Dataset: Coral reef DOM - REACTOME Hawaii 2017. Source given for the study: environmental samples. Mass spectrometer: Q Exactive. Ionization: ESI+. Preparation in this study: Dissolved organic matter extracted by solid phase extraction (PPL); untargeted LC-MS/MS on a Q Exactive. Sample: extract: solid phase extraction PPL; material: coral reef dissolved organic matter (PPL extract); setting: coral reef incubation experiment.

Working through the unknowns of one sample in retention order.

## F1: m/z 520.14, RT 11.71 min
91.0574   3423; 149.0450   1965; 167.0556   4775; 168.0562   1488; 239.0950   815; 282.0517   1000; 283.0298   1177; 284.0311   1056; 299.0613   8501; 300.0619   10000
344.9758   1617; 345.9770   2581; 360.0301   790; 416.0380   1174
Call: Likely siloxane background ion.

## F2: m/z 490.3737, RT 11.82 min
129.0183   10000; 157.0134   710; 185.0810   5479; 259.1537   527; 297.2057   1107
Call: Fragments with one fitting formula: 157.0134 C6H5O5+, 129.0183 C5H5O4+. Formula: undetermined. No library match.

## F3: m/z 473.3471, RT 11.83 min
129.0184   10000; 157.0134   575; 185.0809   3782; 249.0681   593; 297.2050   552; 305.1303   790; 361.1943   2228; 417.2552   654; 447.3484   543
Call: Fragments with one fitting formula: 157.0134 C6H5O5+, 129.0184 C5H5O4+. Formula: undetermined. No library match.

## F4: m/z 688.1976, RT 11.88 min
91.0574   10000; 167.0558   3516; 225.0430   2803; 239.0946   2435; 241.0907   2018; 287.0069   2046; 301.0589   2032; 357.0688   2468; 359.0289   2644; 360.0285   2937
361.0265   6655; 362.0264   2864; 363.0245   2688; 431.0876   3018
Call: Formula: undetermined. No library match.

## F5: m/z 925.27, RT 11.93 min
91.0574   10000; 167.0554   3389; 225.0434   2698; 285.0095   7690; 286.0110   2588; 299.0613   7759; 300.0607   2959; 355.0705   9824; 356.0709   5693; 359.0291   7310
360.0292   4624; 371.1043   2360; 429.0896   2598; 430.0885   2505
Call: Likely siloxane background ion.

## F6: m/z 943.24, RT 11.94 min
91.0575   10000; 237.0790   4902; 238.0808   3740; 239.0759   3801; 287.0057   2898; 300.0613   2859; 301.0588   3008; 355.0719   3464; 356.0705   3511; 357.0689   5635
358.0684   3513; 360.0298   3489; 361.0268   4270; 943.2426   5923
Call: Formula: undetermined. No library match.

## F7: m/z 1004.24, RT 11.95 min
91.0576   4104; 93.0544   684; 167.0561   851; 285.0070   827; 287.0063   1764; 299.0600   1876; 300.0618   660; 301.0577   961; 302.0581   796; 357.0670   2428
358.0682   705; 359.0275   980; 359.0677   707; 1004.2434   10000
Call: Fragments with one fitting formula: 167.0561 C6H7N4O2+, 93.0544 C3H9O3+. Formula: undetermined. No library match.

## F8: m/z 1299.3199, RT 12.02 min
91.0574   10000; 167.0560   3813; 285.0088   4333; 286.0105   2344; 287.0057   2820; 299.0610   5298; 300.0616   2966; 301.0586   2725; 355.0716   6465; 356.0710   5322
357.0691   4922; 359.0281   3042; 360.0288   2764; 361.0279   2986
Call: Formula: undetermined. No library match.

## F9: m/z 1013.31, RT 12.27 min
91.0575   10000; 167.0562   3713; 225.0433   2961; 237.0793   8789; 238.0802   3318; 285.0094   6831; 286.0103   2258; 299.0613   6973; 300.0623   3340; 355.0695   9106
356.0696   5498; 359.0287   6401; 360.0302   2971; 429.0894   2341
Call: Likely siloxane background ion.

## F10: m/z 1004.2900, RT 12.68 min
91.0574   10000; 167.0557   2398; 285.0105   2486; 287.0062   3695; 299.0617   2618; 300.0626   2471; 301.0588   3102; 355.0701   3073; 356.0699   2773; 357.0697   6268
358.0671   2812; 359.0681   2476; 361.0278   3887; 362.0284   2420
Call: Formula: undetermined. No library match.

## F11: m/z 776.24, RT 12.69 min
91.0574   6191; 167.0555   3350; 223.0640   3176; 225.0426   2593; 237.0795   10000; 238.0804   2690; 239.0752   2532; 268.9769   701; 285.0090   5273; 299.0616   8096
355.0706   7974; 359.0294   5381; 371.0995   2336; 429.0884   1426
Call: Likely siloxane background ion.

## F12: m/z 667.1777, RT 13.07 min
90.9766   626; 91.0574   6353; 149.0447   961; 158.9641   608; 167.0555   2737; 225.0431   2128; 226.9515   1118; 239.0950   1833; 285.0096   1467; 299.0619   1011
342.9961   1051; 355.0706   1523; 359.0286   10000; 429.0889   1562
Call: Likely siloxane background ion.

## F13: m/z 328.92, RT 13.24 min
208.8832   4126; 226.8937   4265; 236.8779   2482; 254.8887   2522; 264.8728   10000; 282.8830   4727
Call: Likely inorganic or metal-containing ion.

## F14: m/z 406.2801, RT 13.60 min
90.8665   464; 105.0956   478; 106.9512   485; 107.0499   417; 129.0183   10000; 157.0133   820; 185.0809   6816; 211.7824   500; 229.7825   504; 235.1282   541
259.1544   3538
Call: Fragments with one fitting formula: 157.0133 C6H5O5+, 129.0183 C5H5O4+. Formula: undetermined. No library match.

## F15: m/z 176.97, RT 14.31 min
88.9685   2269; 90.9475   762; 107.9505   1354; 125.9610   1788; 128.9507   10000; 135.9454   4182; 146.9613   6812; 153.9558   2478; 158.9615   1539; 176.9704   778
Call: Likely inorganic or metal-containing ion.
